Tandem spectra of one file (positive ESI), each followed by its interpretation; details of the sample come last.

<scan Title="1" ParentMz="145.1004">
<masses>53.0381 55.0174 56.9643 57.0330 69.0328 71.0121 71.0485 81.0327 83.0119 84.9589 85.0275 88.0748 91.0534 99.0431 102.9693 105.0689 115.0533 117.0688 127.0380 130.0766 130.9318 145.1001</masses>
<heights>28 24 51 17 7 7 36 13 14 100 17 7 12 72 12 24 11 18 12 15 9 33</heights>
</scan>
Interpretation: Precursor loses C2H4 to 117.0688. Assigned ions: 117.0688 C9H9+, 105.0689 C8H9+, 91.0534 C7H7+, 53.0381 C4H5+. The ion is C11H13+. Some main peaks are unassigned, so the spectrum may be mixed. Retention 17.7 min.

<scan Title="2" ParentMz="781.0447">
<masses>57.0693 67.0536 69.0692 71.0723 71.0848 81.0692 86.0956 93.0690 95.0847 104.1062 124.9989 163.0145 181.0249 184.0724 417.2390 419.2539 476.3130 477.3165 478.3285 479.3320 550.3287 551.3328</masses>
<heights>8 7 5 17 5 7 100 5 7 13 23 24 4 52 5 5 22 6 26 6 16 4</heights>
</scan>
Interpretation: Fragments with one fitting formula: 104.1062 C5H14NO+, 86.0956 C5H12N+, 81.0692 C6H9+, 67.0536 C5H7+, 57.0693 C4H9+. No formula scored well. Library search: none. Retention 17.2 min.

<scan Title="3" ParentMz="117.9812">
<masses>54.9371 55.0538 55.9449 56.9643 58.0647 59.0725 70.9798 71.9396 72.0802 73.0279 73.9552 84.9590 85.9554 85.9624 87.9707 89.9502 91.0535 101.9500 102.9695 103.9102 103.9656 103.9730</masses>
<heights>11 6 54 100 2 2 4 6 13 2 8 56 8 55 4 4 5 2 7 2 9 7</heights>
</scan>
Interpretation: Reads as inorganic or metal-containing ion. Retention 17.4 min.

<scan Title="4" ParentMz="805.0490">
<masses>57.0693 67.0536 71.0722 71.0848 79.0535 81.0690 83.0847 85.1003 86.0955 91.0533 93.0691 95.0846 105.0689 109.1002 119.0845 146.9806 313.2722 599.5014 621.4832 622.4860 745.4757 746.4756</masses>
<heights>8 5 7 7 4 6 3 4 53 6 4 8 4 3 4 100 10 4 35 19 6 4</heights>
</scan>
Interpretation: Fragments with one fitting formula: 95.0846 C7H11+, 91.0533 C7H7+, 86.0955 C5H12N+, 71.0848 C5H11+, 57.0693 C4H9+. Possible markers: 86.0955 (leucine or isoleucine immonium). No formula scored well. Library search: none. Retention 17.6 min.

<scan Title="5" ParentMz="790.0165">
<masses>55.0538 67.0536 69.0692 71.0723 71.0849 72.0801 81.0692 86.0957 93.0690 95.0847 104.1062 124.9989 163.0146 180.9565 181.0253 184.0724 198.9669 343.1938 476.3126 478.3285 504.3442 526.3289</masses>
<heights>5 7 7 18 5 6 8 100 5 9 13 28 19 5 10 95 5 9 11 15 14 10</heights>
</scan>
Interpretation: Fragments with one fitting formula: 104.1062 C5H14NO+, 95.0847 C7H11+, 86.0957 C5H12N+, 81.0692 C6H9+, 69.0692 C5H9+. No formula scored well. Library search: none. Retention 17.5 min.

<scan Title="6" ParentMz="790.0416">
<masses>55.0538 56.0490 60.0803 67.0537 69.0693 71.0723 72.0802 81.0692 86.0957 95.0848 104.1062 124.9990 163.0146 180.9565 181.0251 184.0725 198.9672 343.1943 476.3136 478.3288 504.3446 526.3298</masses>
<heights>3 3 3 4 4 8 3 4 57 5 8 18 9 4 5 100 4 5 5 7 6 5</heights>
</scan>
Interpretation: Fragments with one fitting formula: 104.1062 C5H14NO+, 95.0848 C7H11+, 86.0957 C5H12N+. No formula scored well. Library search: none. Retention 17.5 min.

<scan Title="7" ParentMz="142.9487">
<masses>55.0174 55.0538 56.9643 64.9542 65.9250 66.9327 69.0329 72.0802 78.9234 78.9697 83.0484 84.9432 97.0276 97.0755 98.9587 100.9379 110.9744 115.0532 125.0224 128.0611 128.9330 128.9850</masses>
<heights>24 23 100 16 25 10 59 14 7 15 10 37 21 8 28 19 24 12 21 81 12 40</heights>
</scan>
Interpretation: Precursor loses C2H2O to 100.9379, CO2 to 98.9587. No formula scored well. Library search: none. Retention 17.6 min.

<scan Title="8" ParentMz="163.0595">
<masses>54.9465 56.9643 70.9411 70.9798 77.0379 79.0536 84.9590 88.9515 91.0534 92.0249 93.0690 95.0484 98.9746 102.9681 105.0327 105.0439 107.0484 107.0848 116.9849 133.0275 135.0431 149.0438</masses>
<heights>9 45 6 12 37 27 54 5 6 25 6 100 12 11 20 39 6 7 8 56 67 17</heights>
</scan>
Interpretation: Tentative composition C6H11O5+. Retention 17.8 min.

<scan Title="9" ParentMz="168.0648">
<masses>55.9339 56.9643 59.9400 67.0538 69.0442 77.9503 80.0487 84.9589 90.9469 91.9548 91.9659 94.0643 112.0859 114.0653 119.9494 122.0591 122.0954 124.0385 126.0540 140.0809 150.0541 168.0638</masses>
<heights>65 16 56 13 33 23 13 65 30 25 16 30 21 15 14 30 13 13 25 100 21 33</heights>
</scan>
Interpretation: Precursor loses H2O to 150.0541, C2H2O to 126.0540, CH2O2 to 122.0591, C2H2O3 to 94.0643. Tentative composition C8H10NO3+. Some main peaks are unassigned, so the spectrum may be mixed. Retention 18.2 min.

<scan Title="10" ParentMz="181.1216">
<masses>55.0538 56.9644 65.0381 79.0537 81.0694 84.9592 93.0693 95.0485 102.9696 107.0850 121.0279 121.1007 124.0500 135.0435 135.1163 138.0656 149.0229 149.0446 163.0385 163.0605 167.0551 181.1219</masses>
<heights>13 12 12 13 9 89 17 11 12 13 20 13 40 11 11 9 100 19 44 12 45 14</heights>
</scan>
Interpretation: Precursor loses CH2O2 to 135.1163, C2H4O2 to 121.1007. Fragments with one fitting formula: 124.0500 C5H6N3O+, 121.1007 C9H13+, 107.0850 C8H11+, 93.0693 C7H9+, 79.0537 C6H7+. No formula scored well. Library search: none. Retention 18.2 min.

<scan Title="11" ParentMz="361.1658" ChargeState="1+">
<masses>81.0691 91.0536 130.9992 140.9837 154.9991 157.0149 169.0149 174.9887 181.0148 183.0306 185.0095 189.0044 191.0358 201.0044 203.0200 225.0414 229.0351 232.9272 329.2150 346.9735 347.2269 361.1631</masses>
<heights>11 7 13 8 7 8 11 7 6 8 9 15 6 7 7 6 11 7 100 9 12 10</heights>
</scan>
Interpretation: Tentative composition C24H22N2Na+. This ion alone may not settle the call. Some main peaks are unassigned, so the spectrum may be mixed. Retention 17.5 min.

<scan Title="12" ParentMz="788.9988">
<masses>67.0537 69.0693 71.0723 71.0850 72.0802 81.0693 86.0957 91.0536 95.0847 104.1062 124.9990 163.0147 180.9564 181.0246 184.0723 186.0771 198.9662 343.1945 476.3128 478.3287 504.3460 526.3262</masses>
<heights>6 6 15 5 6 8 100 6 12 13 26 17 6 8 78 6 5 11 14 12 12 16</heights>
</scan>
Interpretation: Fragments with one fitting formula: 104.1062 C5H14NO+, 95.0847 C7H11+, 86.0957 C5H12N+, 81.0693 C6H9+, 72.0802 C4H10N+. No formula scored well. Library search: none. Retention 17.5 min.

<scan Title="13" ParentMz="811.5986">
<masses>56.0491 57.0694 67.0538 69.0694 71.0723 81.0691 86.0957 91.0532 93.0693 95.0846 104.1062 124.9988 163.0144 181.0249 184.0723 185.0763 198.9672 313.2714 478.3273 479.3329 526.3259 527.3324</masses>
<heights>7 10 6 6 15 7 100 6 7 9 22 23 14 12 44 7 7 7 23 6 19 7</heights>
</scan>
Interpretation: Fragments with one fitting formula: 104.1062 C5H14NO+, 95.0846 C7H11+, 93.0693 C7H9+, 86.0957 C5H12N+, 57.0694 C4H9+. Possible markers: 104.1062 (choline). No formula scored well. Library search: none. Retention 17.5 min.

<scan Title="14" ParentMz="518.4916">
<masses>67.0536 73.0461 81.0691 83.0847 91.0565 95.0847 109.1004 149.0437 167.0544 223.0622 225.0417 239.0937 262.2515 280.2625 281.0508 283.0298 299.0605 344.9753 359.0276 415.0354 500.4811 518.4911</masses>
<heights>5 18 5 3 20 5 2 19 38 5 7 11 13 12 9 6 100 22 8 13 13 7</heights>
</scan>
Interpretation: Reads as siloxane background ion. Retention 17.9 min.

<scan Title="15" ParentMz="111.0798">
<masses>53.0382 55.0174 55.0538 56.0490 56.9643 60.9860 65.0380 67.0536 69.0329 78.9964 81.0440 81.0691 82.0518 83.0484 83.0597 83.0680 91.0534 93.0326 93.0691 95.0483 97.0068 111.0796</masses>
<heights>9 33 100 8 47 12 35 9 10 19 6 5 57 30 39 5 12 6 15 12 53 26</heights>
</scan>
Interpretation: Precursor loses H2O to 93.0691, C2H4 to 83.0484, C2H6O to 65.0380, C4H8 to 55.0174. Main product ions: 95.0483 C6H7O+, 93.0691 C7H9+, 83.0484 C5H7O+, 65.0380 C5H5+, 55.0538 C4H7+, 55.0174 C3H3O+. C7H11O+; most likely C7H10O as [M+H]+. No structure assigned. Retention 18.2 min.

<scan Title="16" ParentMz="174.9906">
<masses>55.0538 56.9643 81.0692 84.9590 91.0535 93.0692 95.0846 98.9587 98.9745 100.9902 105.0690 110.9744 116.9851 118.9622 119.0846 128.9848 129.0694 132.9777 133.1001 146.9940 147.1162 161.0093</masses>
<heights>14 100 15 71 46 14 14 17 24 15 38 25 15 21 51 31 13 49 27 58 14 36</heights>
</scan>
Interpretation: Precursor loses CH2O2 to 128.9848, CH2O2 + H2O to 110.9744, C2H2O3 to 100.9902. No formula scored well. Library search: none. Retention 17.9 min.

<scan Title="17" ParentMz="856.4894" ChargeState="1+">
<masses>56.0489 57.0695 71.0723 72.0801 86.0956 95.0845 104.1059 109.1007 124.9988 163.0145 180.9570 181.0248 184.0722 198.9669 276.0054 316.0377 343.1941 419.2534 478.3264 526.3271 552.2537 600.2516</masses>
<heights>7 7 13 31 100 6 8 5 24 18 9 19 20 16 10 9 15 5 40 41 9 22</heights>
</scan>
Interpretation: Fragments with one fitting formula: 104.1059 C5H14NO+, 86.0956 C5H12N+, 72.0801 C4H10N+, 57.0695 C4H9+, 56.0489 C3H6N+. No formula scored well. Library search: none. Retention 17.6 min.

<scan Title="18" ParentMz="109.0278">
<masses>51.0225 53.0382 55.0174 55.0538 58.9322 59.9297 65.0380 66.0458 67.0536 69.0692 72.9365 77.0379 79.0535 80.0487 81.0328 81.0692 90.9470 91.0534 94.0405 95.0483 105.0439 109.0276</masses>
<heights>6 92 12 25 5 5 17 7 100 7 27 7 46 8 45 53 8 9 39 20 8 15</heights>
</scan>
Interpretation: Precursor loses CO to 81.0328, CO2 to 65.0380. Fragments: 81.0328 C5H5O+, 53.0382 C4H5+. Tentative composition C6H5O2+. Some main peaks are unassigned, so the spectrum may be mixed. Retention 18.2 min.

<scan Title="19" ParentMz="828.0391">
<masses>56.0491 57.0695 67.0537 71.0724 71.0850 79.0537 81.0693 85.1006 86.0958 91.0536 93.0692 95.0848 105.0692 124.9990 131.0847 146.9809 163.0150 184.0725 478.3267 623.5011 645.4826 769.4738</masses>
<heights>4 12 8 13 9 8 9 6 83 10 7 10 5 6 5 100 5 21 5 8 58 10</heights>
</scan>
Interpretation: Fragments with one fitting formula: 95.0848 C7H11+, 91.0536 C7H7+, 86.0958 C5H12N+, 71.0850 C5H11+, 57.0695 C4H9+. No formula scored well. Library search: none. Retention 17.3 min.

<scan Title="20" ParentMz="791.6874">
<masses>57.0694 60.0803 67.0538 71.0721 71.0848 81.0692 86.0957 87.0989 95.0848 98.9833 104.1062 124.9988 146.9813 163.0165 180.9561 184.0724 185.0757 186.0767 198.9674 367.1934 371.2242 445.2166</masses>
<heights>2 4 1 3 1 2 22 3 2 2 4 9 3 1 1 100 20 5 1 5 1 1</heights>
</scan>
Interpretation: Likely the lipid SM 40:0;O2 (C45H93N2O6P, [M+H]+). What was isolated is the M+2 isotope of that ion. Retention 17.3 min.

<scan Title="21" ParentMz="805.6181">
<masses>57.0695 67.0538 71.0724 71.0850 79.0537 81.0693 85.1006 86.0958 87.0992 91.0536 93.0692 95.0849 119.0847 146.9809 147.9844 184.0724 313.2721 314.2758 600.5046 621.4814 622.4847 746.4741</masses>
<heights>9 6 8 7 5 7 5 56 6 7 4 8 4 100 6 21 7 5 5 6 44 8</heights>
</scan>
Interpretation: Fragments with one fitting formula: 95.0849 C7H11+, 91.0536 C7H7+, 86.0958 C5H12N+, 71.0850 C5H11+, 57.0695 C4H9+. No formula scored well. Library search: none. Retention 17.5 min.

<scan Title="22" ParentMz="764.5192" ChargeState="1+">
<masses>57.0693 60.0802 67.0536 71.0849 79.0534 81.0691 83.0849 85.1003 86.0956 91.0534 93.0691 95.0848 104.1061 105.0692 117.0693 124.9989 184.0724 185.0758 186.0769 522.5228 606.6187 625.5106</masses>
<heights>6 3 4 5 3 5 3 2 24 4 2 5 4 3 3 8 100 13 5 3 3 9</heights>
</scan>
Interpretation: Assigned ions: 184.0724 C5H15NO4P+, 124.9989 C2H6O4P+, 86.0956 C5H12N+, 57.0693 C4H9+. Tentative composition C43H75NO8P+. Likely class: Glycerophospholipids. Retention 17.3 min.

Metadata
Organism: Homo sapiens
MS platform: Orbitrap Fusion Lumos
Method: C18 HSS T3, positive mode
Group: suite 1 material A
Material: plasma (NIST RM 8231 suite)
Extract: cold ethanol protein precipitation
Data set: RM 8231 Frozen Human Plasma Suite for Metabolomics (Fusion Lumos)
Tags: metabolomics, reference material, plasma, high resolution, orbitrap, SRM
